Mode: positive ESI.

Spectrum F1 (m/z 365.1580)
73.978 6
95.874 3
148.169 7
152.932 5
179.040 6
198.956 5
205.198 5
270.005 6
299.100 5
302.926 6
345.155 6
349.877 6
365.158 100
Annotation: Tentative composition C14H30KO8+. Another ion of the same compound would help confirm this. CE 20.

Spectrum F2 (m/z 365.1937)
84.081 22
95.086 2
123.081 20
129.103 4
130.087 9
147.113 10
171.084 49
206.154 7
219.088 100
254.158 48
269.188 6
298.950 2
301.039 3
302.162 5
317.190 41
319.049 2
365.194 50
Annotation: Likely formula C16H32N2O3S2 ([M+H]+, ion C16H33N2O3S2+). Likely class: Carboxylic acids and derivatives. CE 25.
Peak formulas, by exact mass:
84.081 C5H10N+
123.081 C8H11O+
129.103 C6H13N2O+
130.087 C6H12NO2+
147.113 C6H15N2O2+
171.084 C9H15OS+
206.154 C13H20NO+
219.088 C10H19OS2+
254.158 C14H24NOS+
302.162 C15H28NOS2+ (CH5NO2 lost)
317.190 C15H29N2O3S+ (CH4S lost)
365.194 precursor
Possible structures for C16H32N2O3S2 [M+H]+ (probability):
CSCCC(CCCCC(=O)NCCCCC(N)C(=O)O)SC (in silico): 0.18
other: 0.82

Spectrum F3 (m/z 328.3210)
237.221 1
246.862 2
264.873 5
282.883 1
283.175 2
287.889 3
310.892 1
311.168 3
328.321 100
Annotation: Tentative composition C20H42NO2+. CE 10.

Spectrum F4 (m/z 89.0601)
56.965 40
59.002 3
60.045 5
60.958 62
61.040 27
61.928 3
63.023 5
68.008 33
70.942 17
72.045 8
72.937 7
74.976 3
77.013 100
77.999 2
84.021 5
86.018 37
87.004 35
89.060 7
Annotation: Composition C4H9O2+; not identified further. May be an in-source fragment. Some main peaks are unassigned, so the spectrum may be mixed. CE 20.

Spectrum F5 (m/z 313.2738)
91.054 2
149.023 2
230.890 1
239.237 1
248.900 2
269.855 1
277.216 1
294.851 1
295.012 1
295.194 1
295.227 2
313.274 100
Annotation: Small ions: 91.054 C7H7+. Possible markers: 91.054 (benzyl or tropylium). CE 10.

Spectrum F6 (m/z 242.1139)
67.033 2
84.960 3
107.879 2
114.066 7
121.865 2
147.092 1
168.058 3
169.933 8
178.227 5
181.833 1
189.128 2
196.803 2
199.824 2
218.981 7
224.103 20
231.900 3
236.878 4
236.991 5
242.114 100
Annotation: Mass differences fit H2O to 224.103. Small ions: 114.066 C4H8N3O+. CE 20.

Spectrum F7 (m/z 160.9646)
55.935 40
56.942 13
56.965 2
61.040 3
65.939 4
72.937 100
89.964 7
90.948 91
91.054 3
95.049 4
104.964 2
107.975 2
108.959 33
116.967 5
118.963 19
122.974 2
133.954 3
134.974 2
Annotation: Reads as inorganic or metal-containing ion. CE 80.

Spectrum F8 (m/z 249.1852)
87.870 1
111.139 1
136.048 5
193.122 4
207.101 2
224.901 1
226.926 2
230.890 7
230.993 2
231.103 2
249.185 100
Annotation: Tentative composition C16H25O2+. A better scan would help confirm this. CE 10.

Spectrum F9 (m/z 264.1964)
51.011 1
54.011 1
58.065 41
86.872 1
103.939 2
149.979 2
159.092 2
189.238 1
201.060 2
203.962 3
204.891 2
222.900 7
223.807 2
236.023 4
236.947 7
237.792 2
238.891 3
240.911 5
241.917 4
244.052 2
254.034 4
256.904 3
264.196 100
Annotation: Likely formula C16H25NO2 ([M+H]+, ion C16H26NO2+). CE 10.
Peak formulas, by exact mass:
58.065 C3H8N+
264.196 precursor
Possible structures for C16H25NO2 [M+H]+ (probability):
Tramadol, COc1cccc(C2(O)CCCCC2CN(C)C)c1: 0.41
Desvenlafaxine, CN(C)CC(c1ccc(O)cc1)C1(O)CCCCC1: 0.11
CC1CCCC(CN(C)C)C1(O)c1cccc(O)c1: 0.05
CC1CCC(CN(C)C)C(O)(c2cccc(O)c2)C1: 0.04
other: 0.39

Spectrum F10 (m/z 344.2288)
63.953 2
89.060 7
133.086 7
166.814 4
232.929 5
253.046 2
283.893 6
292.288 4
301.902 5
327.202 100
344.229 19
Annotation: Likely heptaethylene glycol, OCCOCCOCCOCCOCCOCCOCCO (C14H30O8, [M+NH4]+). CE 10.
Peak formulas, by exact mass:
89.060 C4H9O2+
133.086 C6H13O3+
327.202 C14H31O8+ (NH3 lost)
344.229 precursor
Possible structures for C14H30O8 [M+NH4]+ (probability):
heptaethylene glycol, OCCOCCOCCOCCOCCOCCOCCO: 0.88
other: 0.12

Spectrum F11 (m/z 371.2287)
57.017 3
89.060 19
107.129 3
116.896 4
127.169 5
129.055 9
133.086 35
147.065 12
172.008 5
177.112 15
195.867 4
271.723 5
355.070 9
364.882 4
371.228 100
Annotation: Small ions: 147.065 C6H11O4+, 133.086 C6H13O3+, 129.055 C6H9O3+, 89.060 C4H9O2+. Possible markers: 133.086 (polyethylene glycol unit), 89.060 (polyethylene glycol unit). CE 10.

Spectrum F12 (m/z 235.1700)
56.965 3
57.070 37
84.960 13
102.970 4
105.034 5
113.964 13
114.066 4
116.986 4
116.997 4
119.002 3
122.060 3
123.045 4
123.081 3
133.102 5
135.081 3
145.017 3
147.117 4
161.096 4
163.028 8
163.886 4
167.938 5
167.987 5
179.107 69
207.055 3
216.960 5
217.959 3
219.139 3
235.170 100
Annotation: Likely formula C15H22O2 ([M+H]+, ion C15H23O2+). CE 30.
Peak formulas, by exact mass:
57.070 C4H9+
105.034 C7H5O+
123.045 C7H7O2+
123.081 C8H11O+
133.102 C10H13+
135.081 C9H11O+
147.117 C11H15+ (C4H8O2 lost)
161.096 C11H13O+ (C4H10O lost)
179.107 C11H15O2+ (C4H8 lost)
219.139 C14H19O2+ (CH4 lost)
235.170 precursor
Possible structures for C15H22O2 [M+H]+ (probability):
Petasol, C=C(C)C1CC2(C)C(=CC1=O)CCC(O)C2C: 0.31
3,5-Ditert-butyl-4-hydroxybenzaldehyde, CC(C)(C)c1cc(C=O)cc(C(C)(C)C)c1O: 0.21
3,5-Di-tert-butylsalicylaldehyde, CC(C)(C)c1cc(C=O)c(O)c(C(C)(C)C)c1: 0.04
other: 0.44

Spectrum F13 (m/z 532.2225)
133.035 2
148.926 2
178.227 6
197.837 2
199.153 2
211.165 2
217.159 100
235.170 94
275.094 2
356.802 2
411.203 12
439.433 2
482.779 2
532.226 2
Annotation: Tentative composition C24H38NO10S+. CE 25.
Peak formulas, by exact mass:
217.159 C15H21O+
235.170 C15H23O2+
411.203 C21H31O8+
532.226 precursor

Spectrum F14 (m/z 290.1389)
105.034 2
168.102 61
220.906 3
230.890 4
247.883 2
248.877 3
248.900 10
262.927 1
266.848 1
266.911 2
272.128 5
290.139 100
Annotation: Formula candidates: C16H20NO4+ (33% of fragment height). If right, neutral C16H19NO4, [M+H]+. Under C16H20NO4+: fragments: 272.128 C16H18NO3+, 168.102 C9H14NO2+. CE 20.

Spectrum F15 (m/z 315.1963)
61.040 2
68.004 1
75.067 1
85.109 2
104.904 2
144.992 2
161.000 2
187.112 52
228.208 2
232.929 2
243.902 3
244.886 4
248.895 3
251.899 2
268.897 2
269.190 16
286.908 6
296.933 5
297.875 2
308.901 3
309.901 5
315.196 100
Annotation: Likely formula C20H26O3 ([M+H]+, ion C20H27O3+). Likely class: Prenol lipids. CE 20.
Peak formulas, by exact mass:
187.112 C13H15O+
269.190 C19H25O+ (CH2O2 lost)
315.196 precursor
Possible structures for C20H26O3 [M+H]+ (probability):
CC(C)c1ccc2c(c1)C(=O)CC1C(C)(C(=O)O)CCCC21C: 0.32
CC(C)c1ccc2c(c1)C(=O)CC1C(C)(OC=O)CCCC21C: 0.04
other: 0.64

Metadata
Study organism: Homo sapiens
Study: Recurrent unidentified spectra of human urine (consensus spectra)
